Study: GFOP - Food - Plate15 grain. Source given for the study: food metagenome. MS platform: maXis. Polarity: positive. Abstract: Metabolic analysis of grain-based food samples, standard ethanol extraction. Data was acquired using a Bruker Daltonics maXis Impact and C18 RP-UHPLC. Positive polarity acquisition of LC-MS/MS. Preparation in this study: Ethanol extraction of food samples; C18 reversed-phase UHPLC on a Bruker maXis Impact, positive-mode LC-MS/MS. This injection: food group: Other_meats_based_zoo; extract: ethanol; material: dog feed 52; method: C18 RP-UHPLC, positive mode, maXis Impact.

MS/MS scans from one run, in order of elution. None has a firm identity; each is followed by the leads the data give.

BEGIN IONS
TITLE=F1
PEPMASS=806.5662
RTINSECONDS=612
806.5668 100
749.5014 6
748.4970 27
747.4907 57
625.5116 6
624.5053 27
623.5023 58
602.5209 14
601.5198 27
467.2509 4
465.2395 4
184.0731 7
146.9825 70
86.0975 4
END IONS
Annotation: Tentative composition C44H82NNaO8P+. Likely class: Glycerophospholipids. Estimated probability 0.74.
Annotated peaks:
86.0975 = C5H12N+
146.9825 = C2H5NaO4P+
465.2395 = C23H39NaO6P+
806.5668 = C44H82NNaO8P+ (precursor)

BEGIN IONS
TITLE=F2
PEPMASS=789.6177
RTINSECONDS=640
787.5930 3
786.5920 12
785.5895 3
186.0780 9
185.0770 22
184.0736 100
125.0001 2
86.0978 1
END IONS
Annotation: Tentatively the lipid PC 36:1 (C44H86NO8P, [M+H]+). What was isolated is the M+1 isotope of that ion. Estimated probability 0.58.

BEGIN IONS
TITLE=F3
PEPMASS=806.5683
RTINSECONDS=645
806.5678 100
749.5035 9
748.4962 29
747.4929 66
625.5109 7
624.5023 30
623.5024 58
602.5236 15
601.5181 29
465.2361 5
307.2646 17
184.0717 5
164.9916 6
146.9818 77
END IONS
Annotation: Tentative composition C44H82NNaO8P+. Likely class: Glycerophospholipids. Estimated probability 0.74.
Annotated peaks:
146.9818 = C2H5NaO4P+
307.2646 = C20H35O2+
747.4929 = C41H73NaO8P+ (C3H9N lost)
806.5678 = C44H82NNaO8P+ (precursor)

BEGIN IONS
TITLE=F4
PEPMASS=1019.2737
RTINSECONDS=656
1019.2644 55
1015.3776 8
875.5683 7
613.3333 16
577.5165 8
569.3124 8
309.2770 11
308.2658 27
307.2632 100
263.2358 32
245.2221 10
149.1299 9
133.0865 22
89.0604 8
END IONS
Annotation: By mass alone: 133.0865 C6H13O3+, 89.0604 C4H9O2+. Often a marker: 133.0865 (polyethylene glycol unit); isomers are possible.

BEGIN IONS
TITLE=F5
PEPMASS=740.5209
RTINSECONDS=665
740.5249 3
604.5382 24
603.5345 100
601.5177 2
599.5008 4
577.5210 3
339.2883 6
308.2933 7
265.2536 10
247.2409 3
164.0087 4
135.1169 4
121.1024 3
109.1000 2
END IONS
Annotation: Tentative composition C41H75NO8P+. A better scan would help confirm this. Estimated probability 0.83.
Annotated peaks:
135.1169 = C10H15+
265.2536 = C18H33O+
603.5345 = C39H71O4+
740.5249 = C41H75NO8P+ (precursor)

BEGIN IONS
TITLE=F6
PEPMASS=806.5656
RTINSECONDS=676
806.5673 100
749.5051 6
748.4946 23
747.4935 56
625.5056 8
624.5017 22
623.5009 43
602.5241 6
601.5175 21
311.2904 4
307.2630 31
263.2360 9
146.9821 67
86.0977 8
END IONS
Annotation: Tentative composition C44H82NNaO8P+. Likely class: Glycerophospholipids. Estimated probability 0.74.
Annotated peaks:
146.9821 = C2H5NaO4P+
263.2360 = C16H32NaO+
307.2630 = C20H35O2+
601.5175 = C37H70NaO4+
747.4935 = C41H73NaO8P+ (C3H9N lost)
806.5673 = C44H82NNaO8P+ (precursor)

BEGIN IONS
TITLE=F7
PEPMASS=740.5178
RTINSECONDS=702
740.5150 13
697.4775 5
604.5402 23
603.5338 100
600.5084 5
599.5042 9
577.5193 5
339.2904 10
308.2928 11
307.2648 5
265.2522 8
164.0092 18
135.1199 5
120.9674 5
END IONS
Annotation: Unassigned.

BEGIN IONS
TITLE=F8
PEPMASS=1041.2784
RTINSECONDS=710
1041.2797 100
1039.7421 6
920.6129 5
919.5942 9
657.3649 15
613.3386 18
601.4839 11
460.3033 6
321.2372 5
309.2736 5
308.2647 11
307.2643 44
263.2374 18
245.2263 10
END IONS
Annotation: Not annotated.

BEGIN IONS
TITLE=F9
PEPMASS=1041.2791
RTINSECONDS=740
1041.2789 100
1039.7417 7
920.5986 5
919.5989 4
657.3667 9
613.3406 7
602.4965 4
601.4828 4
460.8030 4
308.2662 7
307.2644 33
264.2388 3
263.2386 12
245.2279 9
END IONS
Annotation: Unknown.

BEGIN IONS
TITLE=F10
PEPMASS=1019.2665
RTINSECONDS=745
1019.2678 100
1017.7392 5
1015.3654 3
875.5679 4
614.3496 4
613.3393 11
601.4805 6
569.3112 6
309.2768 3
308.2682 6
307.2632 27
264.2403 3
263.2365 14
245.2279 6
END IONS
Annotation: Unknown.

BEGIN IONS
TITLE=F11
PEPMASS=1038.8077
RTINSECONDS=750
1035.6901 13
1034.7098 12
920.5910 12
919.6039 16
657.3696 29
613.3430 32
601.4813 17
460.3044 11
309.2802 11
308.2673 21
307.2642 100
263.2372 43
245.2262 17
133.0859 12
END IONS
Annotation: By mass alone: 133.0859 C6H13O3+.

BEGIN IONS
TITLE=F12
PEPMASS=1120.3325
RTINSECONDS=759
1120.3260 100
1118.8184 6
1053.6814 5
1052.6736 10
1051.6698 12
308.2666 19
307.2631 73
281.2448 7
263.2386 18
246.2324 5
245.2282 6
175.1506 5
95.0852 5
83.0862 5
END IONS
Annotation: By mass alone: 95.0852 C7H11+, 83.0862 C6H11+.

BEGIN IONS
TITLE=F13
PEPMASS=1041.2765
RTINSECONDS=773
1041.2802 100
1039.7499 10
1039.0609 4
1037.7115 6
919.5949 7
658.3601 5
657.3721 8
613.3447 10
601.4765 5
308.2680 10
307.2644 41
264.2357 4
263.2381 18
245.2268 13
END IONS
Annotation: No confident match or formula.

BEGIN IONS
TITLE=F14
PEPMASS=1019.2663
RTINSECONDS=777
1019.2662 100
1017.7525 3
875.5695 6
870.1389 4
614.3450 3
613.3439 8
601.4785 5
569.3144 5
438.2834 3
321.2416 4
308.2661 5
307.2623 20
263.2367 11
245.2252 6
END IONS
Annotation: No annotation.

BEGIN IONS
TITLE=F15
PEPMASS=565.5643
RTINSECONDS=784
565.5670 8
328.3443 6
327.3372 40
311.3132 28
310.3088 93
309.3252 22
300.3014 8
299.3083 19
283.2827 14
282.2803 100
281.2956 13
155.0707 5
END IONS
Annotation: Tentative composition C36H73N2O2+. The call may need more than this one scan.

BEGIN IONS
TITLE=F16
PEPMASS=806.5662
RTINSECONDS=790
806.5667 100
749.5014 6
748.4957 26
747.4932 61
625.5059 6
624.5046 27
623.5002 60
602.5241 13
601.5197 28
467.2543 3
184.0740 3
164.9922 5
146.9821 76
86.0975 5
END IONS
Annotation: Tentative composition C44H82NNaO8P+. Likely class: Glycerophospholipids. Estimated probability 0.74.
Annotated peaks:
86.0975 = C5H12N+
146.9821 = C2H5NaO4P+
164.9922 = C2H7NaO5P+
747.4932 = C41H73NaO8P+ (C3H9N lost)
806.5667 = C44H82NNaO8P+ (precursor)
